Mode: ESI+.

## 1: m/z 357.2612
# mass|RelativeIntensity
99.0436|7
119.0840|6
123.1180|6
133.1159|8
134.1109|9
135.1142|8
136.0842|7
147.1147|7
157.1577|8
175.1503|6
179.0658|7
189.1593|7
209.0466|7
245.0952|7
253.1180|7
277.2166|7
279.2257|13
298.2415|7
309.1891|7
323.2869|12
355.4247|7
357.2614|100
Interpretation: Ion formula probably C18H38NaO5+. Another ion of the same compound would help confirm this. Retention time: 6.4 min.

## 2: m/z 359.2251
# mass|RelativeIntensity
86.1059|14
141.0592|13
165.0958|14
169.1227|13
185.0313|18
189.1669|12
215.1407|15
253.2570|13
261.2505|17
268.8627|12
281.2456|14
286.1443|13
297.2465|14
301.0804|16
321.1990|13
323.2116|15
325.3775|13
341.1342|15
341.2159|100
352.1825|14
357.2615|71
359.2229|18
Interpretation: Small ions: 169.1227 C10H17O2+. Retention time: 6.5 min.

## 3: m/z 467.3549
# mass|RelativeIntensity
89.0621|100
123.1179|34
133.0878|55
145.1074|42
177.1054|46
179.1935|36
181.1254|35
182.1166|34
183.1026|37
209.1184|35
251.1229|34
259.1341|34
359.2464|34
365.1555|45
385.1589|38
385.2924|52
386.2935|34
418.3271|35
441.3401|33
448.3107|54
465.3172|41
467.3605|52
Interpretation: Ion formula probably C24H51O8+. This scan alone may not settle the call. Much of the strong signal is not assigned to this ion. Retention time: 6.3 min.

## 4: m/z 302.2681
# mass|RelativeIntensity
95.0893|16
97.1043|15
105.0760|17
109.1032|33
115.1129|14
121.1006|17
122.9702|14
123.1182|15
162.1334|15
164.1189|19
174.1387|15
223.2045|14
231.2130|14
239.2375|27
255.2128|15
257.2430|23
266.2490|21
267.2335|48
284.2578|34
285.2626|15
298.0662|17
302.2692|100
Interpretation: Ion formula probably C17H36NO3+. Retention time: 6.5 min.

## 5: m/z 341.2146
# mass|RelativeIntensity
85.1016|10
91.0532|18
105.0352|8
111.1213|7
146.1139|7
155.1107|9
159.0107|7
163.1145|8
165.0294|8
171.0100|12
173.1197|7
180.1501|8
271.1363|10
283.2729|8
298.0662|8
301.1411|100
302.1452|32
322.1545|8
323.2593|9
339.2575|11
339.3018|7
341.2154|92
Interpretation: Small ions: 85.1016 C6H13+. Retention time: 6.5 min.

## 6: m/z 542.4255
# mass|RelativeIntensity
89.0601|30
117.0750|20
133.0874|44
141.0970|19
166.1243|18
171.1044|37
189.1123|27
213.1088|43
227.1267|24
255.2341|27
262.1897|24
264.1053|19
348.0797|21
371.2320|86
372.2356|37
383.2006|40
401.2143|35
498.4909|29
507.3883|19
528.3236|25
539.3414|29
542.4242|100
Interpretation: Ion formula probably C27H60NO9+. This spectrum alone may not be enough to confirm it. Much of the strong signal is not assigned to this ion. Retention time: 6.4 min.

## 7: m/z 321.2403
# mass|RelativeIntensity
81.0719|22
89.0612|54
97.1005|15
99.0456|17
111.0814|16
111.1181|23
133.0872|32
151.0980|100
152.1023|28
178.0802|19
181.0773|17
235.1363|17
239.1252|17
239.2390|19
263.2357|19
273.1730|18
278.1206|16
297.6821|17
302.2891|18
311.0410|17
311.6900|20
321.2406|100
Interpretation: Small ions: 111.0814 C7H11O+, 97.1005 C7H13+. Retention time: 6.4 min.

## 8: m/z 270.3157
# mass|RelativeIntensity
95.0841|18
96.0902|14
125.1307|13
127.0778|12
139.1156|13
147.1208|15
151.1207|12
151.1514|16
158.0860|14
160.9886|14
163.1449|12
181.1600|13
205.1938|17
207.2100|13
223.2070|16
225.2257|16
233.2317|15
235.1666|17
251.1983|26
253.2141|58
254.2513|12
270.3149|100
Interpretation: Ion formula probably C18H40N+. Much of the strong signal is not assigned to this ion. Retention time: 6.3 min.

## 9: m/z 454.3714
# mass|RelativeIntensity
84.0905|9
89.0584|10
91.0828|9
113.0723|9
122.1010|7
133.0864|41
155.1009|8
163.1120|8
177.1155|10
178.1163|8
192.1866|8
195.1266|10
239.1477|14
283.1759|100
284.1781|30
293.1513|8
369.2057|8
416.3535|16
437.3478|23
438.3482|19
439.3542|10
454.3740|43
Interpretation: Small ions: 133.0864 C6H13O3+. Often a marker: 133.0864 (polyethylene glycol unit); isomers are possible. Retention time: 6.4 min.

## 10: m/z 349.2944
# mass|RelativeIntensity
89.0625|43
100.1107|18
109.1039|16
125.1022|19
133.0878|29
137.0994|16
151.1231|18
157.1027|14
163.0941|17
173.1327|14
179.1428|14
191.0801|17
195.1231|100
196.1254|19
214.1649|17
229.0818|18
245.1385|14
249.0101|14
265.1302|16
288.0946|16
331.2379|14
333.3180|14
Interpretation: The ion is C19H41O5+. This scan alone may not settle the call. Much of the strong signal is not assigned to this ion. Retention time: 6.5 min.

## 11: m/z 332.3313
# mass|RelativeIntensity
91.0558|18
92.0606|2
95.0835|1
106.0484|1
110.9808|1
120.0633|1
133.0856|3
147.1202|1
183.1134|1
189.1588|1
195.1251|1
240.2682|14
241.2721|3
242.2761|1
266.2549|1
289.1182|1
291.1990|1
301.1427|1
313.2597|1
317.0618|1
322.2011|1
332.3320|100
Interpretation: The ion is C23H42N+. Retention time: 6.4 min.

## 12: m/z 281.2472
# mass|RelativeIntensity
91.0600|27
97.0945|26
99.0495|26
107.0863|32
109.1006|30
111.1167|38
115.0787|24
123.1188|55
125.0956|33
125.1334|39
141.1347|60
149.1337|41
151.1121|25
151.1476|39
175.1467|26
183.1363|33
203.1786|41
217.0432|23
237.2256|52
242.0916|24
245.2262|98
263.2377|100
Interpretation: The ion is C18H33O2+. Much of the strong signal is not assigned to this ion. Retention time: 6.4 min.

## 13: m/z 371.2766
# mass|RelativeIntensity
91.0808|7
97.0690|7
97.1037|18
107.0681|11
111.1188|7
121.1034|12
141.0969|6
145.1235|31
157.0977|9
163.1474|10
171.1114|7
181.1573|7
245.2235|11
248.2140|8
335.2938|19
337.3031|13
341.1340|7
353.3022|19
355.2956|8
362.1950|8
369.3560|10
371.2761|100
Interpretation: Small ions: 163.1474 C12H19+. Retention time: 6.5 min.

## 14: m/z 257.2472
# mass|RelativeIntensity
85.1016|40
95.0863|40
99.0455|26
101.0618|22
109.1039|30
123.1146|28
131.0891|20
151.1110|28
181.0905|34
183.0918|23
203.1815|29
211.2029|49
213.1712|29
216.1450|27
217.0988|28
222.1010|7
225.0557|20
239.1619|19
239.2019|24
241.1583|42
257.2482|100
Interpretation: Ion formula probably C16H33O2+. Much of the strong signal is not assigned to this ion. Retention time: 6.4 min.

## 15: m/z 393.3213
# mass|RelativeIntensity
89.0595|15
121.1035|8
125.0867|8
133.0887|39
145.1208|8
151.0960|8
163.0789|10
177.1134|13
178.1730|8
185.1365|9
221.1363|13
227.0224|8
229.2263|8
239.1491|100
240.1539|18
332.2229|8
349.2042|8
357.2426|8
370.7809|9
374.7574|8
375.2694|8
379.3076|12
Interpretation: Ion C21H45O6+, likely [M+H]+ of C21H44O6; structure open. This scan alone may not settle the call. Retention time: 6.5 min.
Peak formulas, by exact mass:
379.3076: C20H43O6+ (loss of CH2)
239.1491: C10H23O6+
151.0960: C6H15O4+
Possible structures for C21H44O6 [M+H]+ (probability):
2-[2-[2-[2-(2-undecoxyethoxy)ethoxy]ethoxy]ethoxy]ethanol, CCCCCCCCCCCOCCOCCOCCOCCOCCO 0.16
CCCCCCCCCC(C)OCCOCCOCCOCCOCCO 0.11
other 0.73

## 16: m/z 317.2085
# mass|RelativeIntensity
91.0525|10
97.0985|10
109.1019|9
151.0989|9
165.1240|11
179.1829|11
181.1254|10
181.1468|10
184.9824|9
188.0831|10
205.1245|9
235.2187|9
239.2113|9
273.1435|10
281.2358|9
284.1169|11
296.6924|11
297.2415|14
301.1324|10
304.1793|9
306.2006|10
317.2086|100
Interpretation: The ion is C18H30NaO3+. Another ion of the same compound would help confirm this. Retention time: 6.4 min.

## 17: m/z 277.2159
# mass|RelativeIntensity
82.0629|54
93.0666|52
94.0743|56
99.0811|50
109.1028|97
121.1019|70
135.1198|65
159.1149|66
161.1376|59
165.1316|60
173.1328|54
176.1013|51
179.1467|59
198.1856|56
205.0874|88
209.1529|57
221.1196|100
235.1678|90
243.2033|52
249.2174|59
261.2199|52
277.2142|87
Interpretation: Ion formula probably C18H29O2+. Much of the strong signal is not assigned to this ion. Retention time: 6.3 min.

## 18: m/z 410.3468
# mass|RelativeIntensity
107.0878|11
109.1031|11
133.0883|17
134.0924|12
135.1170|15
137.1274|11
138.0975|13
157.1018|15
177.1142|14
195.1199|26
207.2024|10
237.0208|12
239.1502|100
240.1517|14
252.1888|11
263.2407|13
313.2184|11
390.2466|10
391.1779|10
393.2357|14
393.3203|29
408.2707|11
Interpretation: Ion formula probably C21H48NO6+. Retention time: 6.5 min.

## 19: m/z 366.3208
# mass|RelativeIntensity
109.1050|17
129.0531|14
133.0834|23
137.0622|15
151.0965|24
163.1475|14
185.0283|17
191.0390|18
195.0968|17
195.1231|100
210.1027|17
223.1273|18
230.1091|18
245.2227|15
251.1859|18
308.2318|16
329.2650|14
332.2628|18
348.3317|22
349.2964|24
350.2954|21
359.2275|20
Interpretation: Ion formula probably C19H44NO5+. Another ion of the same compound would help confirm this. Much of the strong signal is not assigned to this ion. Retention time: 6.5 min.

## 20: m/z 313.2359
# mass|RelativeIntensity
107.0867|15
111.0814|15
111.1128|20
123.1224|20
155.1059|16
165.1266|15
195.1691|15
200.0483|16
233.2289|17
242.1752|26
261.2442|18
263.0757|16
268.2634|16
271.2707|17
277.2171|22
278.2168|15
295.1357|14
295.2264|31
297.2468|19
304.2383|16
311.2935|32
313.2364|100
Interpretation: Ion formula probably C18H33O4+. This scan alone may not settle the call. Much of the strong signal is not assigned to this ion. Retention time: 6.4 min.

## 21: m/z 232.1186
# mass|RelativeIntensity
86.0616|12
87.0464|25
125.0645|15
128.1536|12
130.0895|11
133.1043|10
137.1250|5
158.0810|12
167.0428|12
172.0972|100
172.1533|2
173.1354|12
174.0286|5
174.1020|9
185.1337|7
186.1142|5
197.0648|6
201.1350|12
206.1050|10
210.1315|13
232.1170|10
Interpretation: The ion is C10H18NO5+. Much of the strong signal is not assigned to this ion. Retention time: 6.4 min.

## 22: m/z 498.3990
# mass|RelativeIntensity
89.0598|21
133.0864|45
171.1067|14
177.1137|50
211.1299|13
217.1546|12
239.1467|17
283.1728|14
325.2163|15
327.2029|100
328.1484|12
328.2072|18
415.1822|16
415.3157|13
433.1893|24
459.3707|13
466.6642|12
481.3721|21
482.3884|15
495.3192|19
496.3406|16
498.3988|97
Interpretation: Ion formula probably C25H56NO8+. This scan alone may not settle the call. Retention time: 6.4 min.

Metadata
Organism or sample type: Homo sapiens
Mass spectrometer: maXis
Preparation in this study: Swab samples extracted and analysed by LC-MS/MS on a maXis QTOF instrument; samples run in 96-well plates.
Sample: material: skin of right hand
Project: Amazon skin and environmental samples
Keywords: Amazon, skin, environment
MassIVE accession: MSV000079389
